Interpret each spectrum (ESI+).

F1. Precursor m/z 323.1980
109.005:3
137.000:100 <C3H6O4P+>
138.003:3
155.010:15 <C3H8O5P+>
193.062:5 <C7H14O4P+>
211.073:23 <C7H16O5P+>
267.135:8 <C11H24O5P+ (loss of C4H8)>
323.197:3 <C15H32O5P+ precursor>
ID: [M+H]+ of C15H31O5P, probably butyl 3-dibutoxyphosphorylpropanoate, CCCCOC(=O)CCP(=O)(OCCCC)OCCCC. Class: Organic phosphonic acids and derivatives. (p = 0.73). RT = 247 s.
Structure candidates for C15H31O5P [M+H]+, most likely first: butyl 3-dibutoxyphosphorylpropanoate, CCCCOC(=O)CCP(=O)(OCCCC)OCCCC (73%); not listed (27%)

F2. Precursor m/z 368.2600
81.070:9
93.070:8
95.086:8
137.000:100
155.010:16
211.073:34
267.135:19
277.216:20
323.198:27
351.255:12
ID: Small ions: 95.086 C7H11+, 93.070 C7H9+, 81.070 C6H9+. RT = 247 s

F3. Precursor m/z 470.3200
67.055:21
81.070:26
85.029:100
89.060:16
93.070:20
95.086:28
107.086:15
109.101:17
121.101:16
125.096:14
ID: Small ions: 121.101 C9H13+, 109.101 C8H13+, 107.086 C8H11+, 95.086 C7H11+, 93.070 C7H9+, 89.060 C4H9O2+, 85.029 C4H5O2+, 81.070 C6H9+, 67.055 C5H7+. RT = 248 s

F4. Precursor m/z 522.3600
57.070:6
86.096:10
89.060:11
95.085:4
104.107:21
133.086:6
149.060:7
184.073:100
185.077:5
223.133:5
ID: Small ions: 104.107 C5H14NO+, 89.060 C4H9O2+, 86.096 C5H12N+, 57.070 C4H9+. Tentative formulas, best first: C33H48NO4+ (92% of fragment height). RT = 248 s

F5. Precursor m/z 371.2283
73.029:5 <C3H5O2+>
81.070:5 <C6H9+>
89.060:100 <C4H9O2+>
95.086:6 <C7H11+>
133.086:54
138.979:8
156.990:28
177.112:11 <C8H17O4+>
213.052:18
269.115:5
ID: [M+H]+ of C16H34O9; best candidate, uncertain: Octaethylene glycol, OCCOCCOCCOCCOCCOCCOCCOCCO. (p = 0.62). RT = 249 s.
Structure candidates for C16H34O9 [M+H]+, most likely first: Octaethylene glycol, OCCOCCOCCOCCOCCOCCOCCOCCO (62%); not listed (38%)

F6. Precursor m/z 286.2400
57.070:64 <C4H9+>
71.086:45 <C5H11+>
81.070:47 <C6H9+>
95.086:46 <C7H11+>
109.101:23 <C8H13+>
127.112:38 <C8H15O+>
155.143:24 <C10H19O+>
233.190:25 <C16H25O+ (loss of 2 H2O + NH3)>
251.201:100 <C16H27O2+ (loss of H2O + NH3)>
269.212:33 <C16H29O3+ (loss of NH3)>
ID: Tentative composition C16H32NO3+. (p = 0.80). RT = 249 s

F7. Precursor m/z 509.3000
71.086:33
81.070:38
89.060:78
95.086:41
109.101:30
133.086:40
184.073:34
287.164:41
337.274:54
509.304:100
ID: Small ions: 109.101 C8H13+, 95.086 C7H11+, 89.060 C4H9O2+, 81.070 C6H9+, 71.086 C5H11+. RT = 251 s

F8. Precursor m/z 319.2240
57.070:8 <C4H9+>
69.070:8 <C5H9+>
81.070:9 <C6H9+>
83.085:7 <C6H11+>
95.086:11 <C7H11+>
97.101:6 <C7H13+>
109.101:6 <C8H13+>
197.012:10
301.216:6 <C18H30NaO2+ (loss of H2O)>
319.224:100 <C18H32NaO3+ precursor>
ID: Tentative composition C18H32NaO3+. (p = 0.68). RT = 251 s

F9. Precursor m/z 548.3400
57.070:37 <C4H9+>
71.086:45 <C5H11+>
73.029:21 <C3H5O2+>
87.044:29 <C4H7O2+>
89.060:100 <C4H9O2+>
121.065:21 <C8H9O+>
125.096:14 <C8H13O+>
133.086:47
177.112:17 <C8H17O4+>
227.128:29 <C12H19O4+>
ID: Tentative composition C27H50NO10+. RT = 251 s

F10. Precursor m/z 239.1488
59.050:10 <C3H7O+>
73.029:8 <C3H5O2+>
89.060:100 <C4H9O2+>
90.063:4
95.086:5 <C7H11+>
105.034:39 <C7H5O+>
133.086:38
163.075:17
195.123:8 <C8H19O5+ (loss of C2H4O)>
239.148:8 <C10H23O6+ precursor>
ID: Likely pentaethylene glycol, OCCOCCOCCOCCOCCO or a close isomer (C10H22O6, [M+H]+). Class: Organooxygen compounds. (p = 0.73). RT = 251 s.
Structure candidates for C10H22O6 [M+H]+, most likely first: pentaethylene glycol, OCCOCCOCCOCCOCCO (45%); not listed (55%)

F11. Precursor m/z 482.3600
57.070:4 <C4H9+>
71.086:4
86.097:10 <C5H12N+>
89.060:5
104.107:100 <C5H14NO+>
105.110:4
125.000:5 <C2H6O4P+>
184.073:13 <C5H15NO4P+>
227.201:16 <C14H27O2+>
482.361:12 <C24H53NO6P+ precursor>
ID: C24H53NO6P+; most likely C24H52NO6P as [M+H]+. No structure assigned. Class: Glycerophospholipids. (p = 0.85). RT = 252 s

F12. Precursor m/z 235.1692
57.070:15 <C4H9+ (*C(C)(C)C)>
71.086:2 <C5H11+>
95.085:3 <C7H11+>
99.080:2 <C6H11O+>
105.034:8 <C7H5O+ benzoyl>
123.044:2 <C7H7O2+>
179.107:21 <C11H15O2+ (*c1cc(C=O)cc(C(C)(C)C)c1O)>
180.110:3
217.196:3
235.169:100 <C15H23O2+ precursor>
ID: [M+H]+ of C15H22O2, probably 3,5-Ditert-butyl-4-hydroxybenzaldehyde, CC(C)(C)c1cc(C=O)cc(C(C)(C)C)c1O. (p = 0.80). RT = 252 s.
Structure candidates for C15H22O2 [M+H]+, most likely first: 3,5-Ditert-butyl-4-hydroxybenzaldehyde, CC(C)(C)c1cc(C=O)cc(C(C)(C)C)c1O (80%); 3,5-Di-tert-butylsalicylaldehyde, CC(C)(C)c1cc(C=O)c(O)c(C(C)(C)C)c1 (6%); not listed (14%)

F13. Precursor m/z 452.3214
89.060:100 <C4H9O2+>
107.070:22 <C4H11O3+>
111.044:15 <C6H7O2+>
145.122:73 <C8H17O2+ (*CCOCCOCCCC)>
155.070:91 <C8H11O3+>
157.086:17 <C8H13O3+>
163.133:98 <C8H19O3+ (*OCCOCCOCCCC)>
217.107:34 <C10H17O5+>
255.159:21
317.196:42
ID: [M+NH4]+ of C22H42O8, probably Bis[2-(2-butoxyethoxy)ethyl] hexandioate, CCCCOCCOCCOC(=O)CCCCC(=O)OCCOCCOCCCC. (p = 0.71). RT = 254 s.
Structure candidates for C22H42O8 [M+NH4]+, most likely first: Bis[2-(2-butoxyethoxy)ethyl] hexandioate, CCCCOCCOCCOC(=O)CCCCC(=O)OCCOCCOCCCC (71%); bis[2-(2-butoxyethoxy)ethyl] 2-propylpropanedioate, CCCCOCCOCCOC(=O)C(CCC)C(=O)OCCOCCOCCCC (3%); not listed (26%)

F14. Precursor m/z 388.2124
89.060:100
90.063:5
105.034:21 <C7H5O+>
106.050:9
133.086:67
134.089:4
163.075:90 <C10H11O2+>
164.079:13
177.112:16
371.228:21
ID: Tentative composition C22H30NO5+. (p = 0.71). RT = 258 s

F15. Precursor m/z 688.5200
57.070:42 <C4H9+>
71.086:36 <C5H11+>
73.065:8 <C4H9O+>
85.101:30 <C6H13+>
87.044:11 <C4H7O2+>
89.060:100 <C4H9O2+>
99.117:6 <C7H15+>
117.091:9 <C6H13O2+>
133.086:59
177.112:17 <C8H17O4+>
ID: [M+NH4]+ of C34H70O12; a weak lead is CCCCCCCCCCCCOCCOCCOCCOCCOCCOCCOCCOCCOCCOCCOCCO or something close to it. Class: Organooxygen compounds. (p = 0.57). RT = 261 s.
Structure candidates for C34H70O12 [M+NH4]+, most likely first: CCCCCCCCCCCCOCCOCCOCCOCCOCCOCCOCCOCCOCCOCCOCCO (57%); not listed (43%)

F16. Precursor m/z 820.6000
57.070:42 <C4H9+>
71.086:36 <C5H11+>
73.065:10 <C4H9O+>
85.101:27 <C6H13+>
87.044:17 <C4H7O2+>
89.060:100 <C4H9O2+>
103.039:7 <C4H7O3+>
117.091:12 <C6H13O2+>
133.086:57
177.112:16 <C8H17O4+>
ID: C40H86NO15+; most likely C40H82O15 as [M+NH4]+. No structure assigned. (p = 0.88). RT = 261 s.
Structure candidates for C40H82O15 [M+NH4]+, most likely first: CCCCCCCCCCCCOCCOCCOCCOCCOCCOCCOCCOCCOCCOCCOCCOCCOCCOCCO (42%); not listed (58%)

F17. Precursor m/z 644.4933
57.070:44 <C4H9+>
71.086:35 <C5H11+>
73.065:7 <C4H9O+>
85.101:30 <C6H13+>
87.044:9 <C4H7O2+>
89.060:100 <C4H9O2+>
99.117:6 <C7H15+>
117.091:8 <C6H13O2+>
133.086:60
177.112:17 <C8H17O4+>
ID: [M+NH4]+ of C32H66O11; a weak lead is CCCCCCCCCCCCOCCOCCOCCOCCOCCOCCOCCOCCOCCOCCO or something close to it. Class: Organooxygen compounds. (p = 0.54). RT = 261 s.
Structure candidates for C32H66O11 [M+NH4]+, most likely first: CCCCCCCCCCCCOCCOCCOCCOCCOCCOCCOCCOCCOCCOCCO (54%); not listed (46%)

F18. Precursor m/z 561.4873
67.055:49 <C5H7+>
69.070:28 <C5H9+>
81.070:77 <C6H9+>
83.086:29 <C6H11+>
89.060:44
95.086:81 <C7H11+>
109.101:43 <C8H13+>
149.060:55 <C9H9O2+>
163.075:66 <C10H11O2+>
561.486:100 <C36H65O4+ precursor>
ID: Tentative composition C36H65O4+. (p = 0.56). RT = 262 s

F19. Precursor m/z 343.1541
89.060:8
105.034:62 <C7H5O+>
106.037:5
133.086:5
163.075:100 <C10H11O2+>
164.079:11
327.201:3
ID: [M+H]+ of C20H22O5; best candidate, uncertain: Di(propylene glycol) dibenzoate, CC(COCC(C)OC(=O)c1ccccc1)OC(=O)c1ccccc1. Class: Benzene and substituted derivatives. (p = 0.61). RT = 263 s.
Structure candidates for C20H22O5 [M+H]+, most likely first: Di(propylene glycol) dibenzoate, CC(COCC(C)OC(=O)c1ccccc1)OC(=O)c1ccccc1 (61%); 2-(2-benzoyloxypropoxy)propyl benzoate, CC(COC(=O)c1ccccc1)OCC(C)OC(=O)c1ccccc1 (11%); 3-(3-benzoyloxypropoxy)propyl benzoate, O=C(OCCCOCCCOC(=O)c1ccccc1)c1ccccc1 (10%); 2-(1-benzoyloxypropan-2-yloxy)propyl benzoate, CC(COC(=O)c1ccccc1)OC(C)COC(=O)c1ccccc1 (9%); not listed (9%)

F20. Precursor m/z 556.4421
57.070:43 <C4H9+>
71.086:38 <C5H11+>
85.101:31 <C6H13+>
89.060:100 <C4H9O2+>
97.101:6 <C7H13+>
99.117:7 <C7H15+>
117.091:6 <C6H13O2+>
133.086:62
177.112:19 <C8H17O4+>
539.416:6 <C28H59O9+ (loss of NH3)>
ID: Likely Octaethylene glycol monododecyl ether, CCCCCCCCCCCCOCCOCCOCCOCCOCCOCCOCCOCCO or a close isomer (C28H58O9, [M+NH4]+). Class: Organooxygen compounds. (p = 0.74). RT = 263 s.
Structure candidates for C28H58O9 [M+NH4]+, most likely first: Octaethylene glycol monododecyl ether, CCCCCCCCCCCCOCCOCCOCCOCCOCCOCCOCCOCCO (74%); not listed (26%)

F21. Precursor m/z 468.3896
57.070:50 <C4H9+>
69.070:7 <C5H9+>
71.086:41 <C5H11+>
85.101:35 <C6H13+>
89.060:100
97.101:10 <C7H13+>
133.086:61
177.112:18
283.175:19 <C12H27O7+>
451.363:18 <C24H51O7+ (loss of NH3)>
ID: [M+NH4]+ of C24H50O7; a weak lead is Hexaethylene glycol monododecyl ether, CCCCCCCCCCCCOCCOCCOCCOCCOCCOCCO or something close to it. Class: Organooxygen compounds. (p = 0.57). RT = 264 s.
Structure candidates for C24H50O7 [M+NH4]+, most likely first: Hexaethylene glycol monododecyl ether, CCCCCCCCCCCCOCCOCCOCCOCCOCCOCCO (57%); not listed (43%)

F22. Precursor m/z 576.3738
57.070:23 <C4H9+>
97.101:39 <C7H13+>
125.096:58 <C8H13O+>
127.112:14 <C8H15O+>
171.102:15 <C9H15O3+>
189.112:53 <C9H17O4+>
227.128:100 <C12H19O4+>
371.243:53 <C20H35O6+>
397.222:33
415.233:25 <C21H35O8+>
ID: Tentative composition C29H54NO10+. RT = 264 s

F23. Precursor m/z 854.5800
57.070:14 <C4H9+>
71.086:30 <C5H11+>
85.101:19 <C6H13+>
87.044:34 <C4H7O2+>
89.060:100 <C4H9O2+>
121.065:11 <C8H9O+>
133.086:58
177.112:14 <C8H17O4+>
247.206:16 <C17H27O+>
291.231:18 <C19H31O2+>
ID: [M+NH4]+ of C43H80O15; a weak lead is CCCCCCCCCc1ccc(OCCOCCOCCOCCOCCOCCOCCOCCOCCOCCOCCOCCOCCOCCO)cc1 or something close to it. Class: Phenol ethers. (p = 0.52). RT = 265 s.
Structure candidates for C43H80O15 [M+NH4]+, most likely first: CCCCCCCCCc1ccc(OCCOCCOCCOCCOCCOCCOCCOCCOCCOCCOCCOCCOCCOCCO)cc1 (33%); CCC(C)CCC(CC)c1ccc(OCCOCCOCCOCCOCCOCCOCCOCCOCCOCCOCCOCCOCCOCCO)cc1 (6%); CCCCCCC(C)(C)c1ccc(OCCOCCOCCOCCOCCOCCOCCOCCOCCOCCOCCOCCOCCOCCO)cc1 (4%); not listed (57%)

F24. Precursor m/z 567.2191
57.070:16 <C4H9+>
69.070:20 <C5H9+>
87.044:17 <C4H7O2+>
89.060:100 <C4H9O2+>
97.101:19 <C7H13+>
111.117:25 <C8H15+>
133.086:64
177.112:20 <C8H17O4+>
347.110:15
567.220:51 <C29H36NaO10+ precursor>
ID: C29H36NaO10+; most likely C29H36O10 as [M+Na]+. No structure assigned. (p = 0.75). RT = 267 s.
Structure candidates for C29H36O10 [M+Na]+, most likely first: 10-Deacetylbaccatin III, CC(=O)OC12COC1CC(O)C1(C)C(=O)C(O)C3=C(C)C(O)CC(O)(C(OC(=O)c4ccccc4)C21)C3(C)C (15%); not listed (85%)

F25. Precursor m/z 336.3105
57.070:76 <C4H9+>
71.086:64 <C5H11+>
85.101:51 <C6H13+>
89.060:87
99.117:7 <C7H15+>
133.086:27
151.097:100 <C6H15O4+>
152.100:7
319.284:27 <C18H39O4+ (loss of NH3)>
320.287:6
ID: Likely Triethylene Glycol Monododecyl Ether, CCCCCCCCCCCCOCCOCCOCCO or a close isomer (C18H38O4, [M+NH4]+). Class: Organooxygen compounds. (p = 0.79). RT = 267 s.
Structure candidates for C18H38O4 [M+NH4]+, most likely first: Triethylene Glycol Monododecyl Ether, CCCCCCCCCCCCOCCOCCOCCO (79%); 2-[2-[2-(10-methylundecoxy)ethoxy]ethoxy]ethanol, CC(C)CCCCCCCCCOCCOCCOCCO (3%); not listed (18%)

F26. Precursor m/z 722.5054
57.070:16 <C4H9+>
71.086:32 <C5H11+>
85.101:20 <C6H13+>
87.044:26 <C4H7O2+>
89.060:100 <C4H9O2+>
133.086:59
177.112:15 <C8H17O4+>
184.073:16 <C9H12O4+•>
247.206:16 <C17H27O+>
291.231:20 <C19H31O2+>
ID: [M+NH4]+ of C37H68O12; a weak lead is CCCCCCCCCc1ccc(OCCOCCOCCOCCOCCOCCOCCOCCOCCOCCOCCO)cc1 or something close to it. Class: Phenol ethers. (p = 0.52). RT = 267 s.
Structure candidates for C37H68O12 [M+NH4]+, most likely first: CCCCCCCCCc1ccc(OCCOCCOCCOCCOCCOCCOCCOCCOCCOCCOCCO)cc1 (37%); CCCCCCC(C)(C)c1ccc(OCCOCCOCCOCCOCCOCCOCCOCCOCCOCCOCCO)cc1 (11%); CCC(C)CCC(CC)c1ccc(OCCOCCOCCOCCOCCOCCOCCOCCOCCOCCOCCO)cc1 (6%); not listed (46%)

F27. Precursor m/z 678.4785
57.070:15 <C4H9+>
71.086:34 <C5H11+>
85.101:21 <C6H13+>
87.044:22 <C4H7O2+>
89.060:100 <C4H9O2+>
121.065:15 <C8H9O+>
133.086:61
177.112:15 <C8H17O4+>
247.206:17 <C17H27O+>
291.231:20 <C19H31O2+>
ID: [M+NH4]+ of C35H64O11; a weak lead is CCCCCCCCCc1ccc(OCCOCCOCCOCCOCCOCCOCCOCCOCCOCCO)cc1 or something close to it. (p = 0.52). RT = 268 s.
Structure candidates for C35H64O11 [M+NH4]+, most likely first: CCCCCCCCCc1ccc(OCCOCCOCCOCCOCCOCCOCCOCCOCCOCCO)cc1 (17%); CCCCCCC(C)(C)c1ccc(OCCOCCOCCOCCOCCOCCOCCOCCOCCOCCO)cc1 (14%); CC(C)CC(C)CC(C)c1ccc(OCCOCCOCCOCCOCCOCCOCCOCCOCCOCCO)cc1 (6%); not listed (63%)

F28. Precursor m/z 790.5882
57.070:43 <C4H9+>
69.070:6 <C5H9+>
71.086:41 <C5H11+>
73.065:8 <C4H9O+>
85.101:26 <C6H13+>
87.044:15 <C4H7O2+>
89.060:100 <C4H9O2+>
117.091:10 <C6H13O2+>
133.086:58
177.112:16 <C8H17O4+>
ID: C39H84NO14+; most likely C39H80O14 as [M+NH4]+. No structure assigned. Class: Organooxygen compounds. (p = 0.90). RT = 269 s.
Structure candidates for C39H80O14 [M+NH4]+, most likely first: CCCCCCCCCCCCCOCCOCCOCCOCCOCCOCCOCCOCCOCCOCCOCCOCCOCCO (26%); CC(C)CCCCCCCCCCOCCOCCOCCOCCOCCOCCOCCOCCOCCOCCOCCOCCOCCO (5%); not listed (69%)

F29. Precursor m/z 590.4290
57.070:16 <C4H9+>
71.086:35 <C5H11+>
85.101:20 <C6H13+>
87.044:16 <C4H7O2+>
89.060:100
121.065:22 <C8H9O+>
133.086:59
177.112:16
247.206:17 <C17H27O+>
291.232:22 <C19H31O2+>
ID: [M+NH4]+ of C31H56O9; a weak lead is CCCCCCCCCc1ccc(OCCOCCOCCOCCOCCOCCOCCOCCO)cc1 or something close to it. Class: Phenol ethers. (p = 0.52). RT = 269 s.
Structure candidates for C31H56O9 [M+NH4]+, most likely first: CCCCCCCCCc1ccc(OCCOCCOCCOCCOCCOCCOCCOCCO)cc1 (30%); CCCCCCC(C)(C)c1ccc(OCCOCCOCCOCCOCCOCCOCCOCCO)cc1 (20%); not listed (50%)

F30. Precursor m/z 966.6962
57.070:36 <C4H9+>
71.086:38 <C5H11+>
73.065:10 <C4H9O+>
85.101:23 <C6H13+>
87.044:21 <C4H7O2+>
89.060:100 <C4H9O2+>
117.091:13 <C6H13O2+>
133.086:52
177.112:14 <C8H17O4+>
447.347:5 <C28H47O4+>
ID: [M+NH4]+ of C47H96O18; a weak lead is CCCCCCCCCCCCCOCCOCCOCCOCCOCCOCCOCCOCCOCCOCCOCCOCCOCCOCCOCCOCCOCCO or something close to it. (p = 0.51). RT = 270 s.
Structure candidates for C47H96O18 [M+NH4]+, most likely first: CCCCCCCCCCCCCOCCOCCOCCOCCOCCOCCOCCOCCOCCOCCOCCOCCOCCOCCOCCOCCOCCO (28%); CC(C)CCCCCCCCCCOCCOCCOCCOCCOCCOCCOCCOCCOCCOCCOCCOCCOCCOCCOCCOCCOCCO (15%); not listed (57%)

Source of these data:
Species: Homo sapiens
Mass spectrometer: Q Exactive
Study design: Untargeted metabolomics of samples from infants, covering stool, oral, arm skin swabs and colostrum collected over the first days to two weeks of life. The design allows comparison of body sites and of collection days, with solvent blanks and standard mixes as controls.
Sample: material: feces; time: day 6; method: C18 reverse phase, positive ESI, Q Exactive; extract: ethanol-water (9:1)
